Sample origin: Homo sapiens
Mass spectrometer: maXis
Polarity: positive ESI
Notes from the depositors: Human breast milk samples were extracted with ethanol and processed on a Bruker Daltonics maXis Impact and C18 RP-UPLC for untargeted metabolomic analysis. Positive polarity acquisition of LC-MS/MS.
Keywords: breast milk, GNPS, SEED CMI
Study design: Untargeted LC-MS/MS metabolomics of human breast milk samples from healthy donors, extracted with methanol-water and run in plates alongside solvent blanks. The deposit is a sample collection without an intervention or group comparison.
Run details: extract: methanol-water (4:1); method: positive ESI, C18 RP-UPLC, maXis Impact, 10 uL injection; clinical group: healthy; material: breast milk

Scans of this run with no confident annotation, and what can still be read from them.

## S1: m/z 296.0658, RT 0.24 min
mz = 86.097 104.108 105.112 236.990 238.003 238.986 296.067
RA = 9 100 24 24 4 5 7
annotation = [C5H12N+] [C5H14NO+ choline] - - - - [C8H20KNO6P+ (precursor)]
Call: Likely Glycero-3-phosphocholine, C[N+](C)(C)CCOP(=O)([O-])OCC(O)CO (C8H20NO6P, [M+K]+). Class: Glycerophospholipids. This scan alone may not settle the call. Estimated probability 0.81.
Ranked candidates for C8H20NO6P [M+K]+: Glycero-3-phosphocholine, C[N+](C)(C)CCOP(=O)([O-])OCC(O)CO (0.81); none of these (0.19)

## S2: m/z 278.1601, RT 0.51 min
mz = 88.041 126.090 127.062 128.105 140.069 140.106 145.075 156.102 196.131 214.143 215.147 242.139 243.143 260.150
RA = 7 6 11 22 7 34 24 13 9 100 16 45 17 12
annotation = - - - - - [C8H14NO+ (loss of C4H10O5)] - [C8H14NO2+ (loss of C4H10O4)] - [C11H20NO3+ (loss of CH2O2 + H2O)] - [C12H20NO4+ (loss of 2 H2O)] - [C12H22NO5+ (loss of H2O)]
Call: Ion formula C12H24NO6+; adduct and structure open. This scan alone may not settle the call. Estimated probability 0.90.
Ranked candidates for C12H23NO6 [M+H]+: beta-anthropyranose, COC1C(O)OC(C)C(NC(=O)CC(C)(C)O)C1O (0.08); O=C(O)CCCCCN1CC(O)C(O)C(O)C1CO (0.04); none of these (0.88)

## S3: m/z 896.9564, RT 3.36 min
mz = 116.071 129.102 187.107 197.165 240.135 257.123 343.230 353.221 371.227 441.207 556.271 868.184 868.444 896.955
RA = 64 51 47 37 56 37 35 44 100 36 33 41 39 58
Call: Low-mass fragments fit 129.102 C6H13N2O+, 116.071 C5H10NO2+.

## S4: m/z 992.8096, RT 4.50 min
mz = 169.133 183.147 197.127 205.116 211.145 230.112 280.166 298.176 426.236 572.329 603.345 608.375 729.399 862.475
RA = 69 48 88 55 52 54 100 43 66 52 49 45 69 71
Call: No annotation.

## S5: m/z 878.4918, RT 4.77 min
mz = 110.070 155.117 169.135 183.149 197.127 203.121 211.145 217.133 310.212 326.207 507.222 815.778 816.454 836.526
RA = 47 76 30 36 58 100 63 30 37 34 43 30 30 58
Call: Low-mass fragments fit 110.070 C5H8N3+. Possible markers: 110.070 (histidine immonium).

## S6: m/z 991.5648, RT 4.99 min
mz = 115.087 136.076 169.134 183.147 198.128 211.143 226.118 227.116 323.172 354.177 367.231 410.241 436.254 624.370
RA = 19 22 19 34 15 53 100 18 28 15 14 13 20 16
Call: Low-mass fragments fit 169.134 C9H17N2O+, 136.076 C8H10NO+, 115.087 C5H11N2O+. Possible markers: 136.076 (tyrosine immonium).

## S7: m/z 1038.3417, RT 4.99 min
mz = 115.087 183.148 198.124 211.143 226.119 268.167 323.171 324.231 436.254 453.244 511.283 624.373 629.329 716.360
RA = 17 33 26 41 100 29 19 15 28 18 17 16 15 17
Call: Low-mass fragments fit 115.087 C5H11N2O+.

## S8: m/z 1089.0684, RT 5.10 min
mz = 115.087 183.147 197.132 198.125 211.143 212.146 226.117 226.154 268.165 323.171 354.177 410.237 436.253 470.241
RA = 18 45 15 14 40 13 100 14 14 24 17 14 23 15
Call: Low-mass fragments fit 115.087 C5H11N2O+.

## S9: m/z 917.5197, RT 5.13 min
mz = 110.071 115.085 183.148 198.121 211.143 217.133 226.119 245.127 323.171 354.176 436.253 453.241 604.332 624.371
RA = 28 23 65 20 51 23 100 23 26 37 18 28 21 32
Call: Low-mass fragments fit 110.071 C5H8N3+. Possible markers: 110.071 (histidine immonium).

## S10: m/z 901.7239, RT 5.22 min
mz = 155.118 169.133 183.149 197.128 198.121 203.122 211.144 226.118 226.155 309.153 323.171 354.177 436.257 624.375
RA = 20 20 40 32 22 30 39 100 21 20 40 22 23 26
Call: Low-mass fragments fit 155.118 C8H15N2O+.

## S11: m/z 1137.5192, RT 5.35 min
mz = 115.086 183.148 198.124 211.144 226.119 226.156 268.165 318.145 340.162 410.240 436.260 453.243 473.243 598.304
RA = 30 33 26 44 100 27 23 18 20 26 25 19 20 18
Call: Unassigned.

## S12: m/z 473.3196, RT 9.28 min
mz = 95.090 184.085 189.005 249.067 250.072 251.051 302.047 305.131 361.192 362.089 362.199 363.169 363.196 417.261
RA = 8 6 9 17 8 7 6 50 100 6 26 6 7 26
annotation = - - - [C13H14O3P+] - - - [C17H22O3P+ (loss of C12H24)] [C21H30O3P+ (loss of C8H16)] - [C21H31O3P+•] - - -
Call: Ion C29H46O3P+, likely [M+H]+ of C29H45O3P; structure open. Class: Benzene and substituted derivatives. This scan alone may not settle the call. Estimated probability 0.79.
Ranked candidates for C29H45O3P [M+H]+: bis(2,4-ditert-butylphenyl) methyl phosphite, COP(Oc1ccc(C(C)(C)C)cc1C(C)(C)C)Oc1ccc(C(C)(C)C)cc1C(C)(C)C (0.21); CC(C)(C)c1ccc(OP(C)(=O)Oc2ccc(C(C)(C)C)cc2C(C)(C)C)c(C(C)(C)C)c1 (0.07); Cc1cc(C(C)(C)C)c(OP(O)Oc2ccc(C(C)(C)C)cc2C(C)(C)C)c(C(C)(C)C)c1 (0.03); none of these (0.69)

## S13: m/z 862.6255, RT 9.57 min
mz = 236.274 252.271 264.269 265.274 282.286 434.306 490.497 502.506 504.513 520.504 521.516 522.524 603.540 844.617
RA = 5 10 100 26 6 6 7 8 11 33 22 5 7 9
annotation = - - [C18H34N+] - - [C29H40NO2+] [C33H64NO+] - [C34H66NO+] - - [C34H68NO2+] - [C46H86NO12+ (loss of H2O)]
Call: A weak lead: Hex2Cer 34:1;O2, C46H87NO13, [M+H]+. Estimated probability 0.59.

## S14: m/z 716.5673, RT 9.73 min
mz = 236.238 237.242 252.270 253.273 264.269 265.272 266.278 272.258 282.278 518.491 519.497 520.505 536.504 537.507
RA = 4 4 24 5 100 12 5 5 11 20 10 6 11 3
annotation = - - [C17H34N+] - [C18H34N+] - - [C16H34NO2+] [C18H36NO+] [C34H64NO2+ (loss of C6H14O7)] - - [C34H66NO3+ (loss of C6H12O6)] -
Call: Likely the lipid HexCer 34:1;O3 (C40H77NO9, [M+H]+). Estimated probability 0.70.

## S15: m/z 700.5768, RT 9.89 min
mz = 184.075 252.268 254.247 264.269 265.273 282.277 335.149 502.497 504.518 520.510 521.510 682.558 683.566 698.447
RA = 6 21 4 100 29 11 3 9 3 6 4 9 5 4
annotation = [C12H10NO+] [C17H34N+] [C16H32NO+] [C18H34N+] - - - [C34H64NO+ (loss of C6H14O7)] - [C34H66NO2+ (loss of C6H12O6)] - [C40H76NO7+ (loss of H2O)] - -
Call: A weak lead: HexCer 34:1;O2, C40H77NO8, [M+H]+. Estimated probability 0.60.
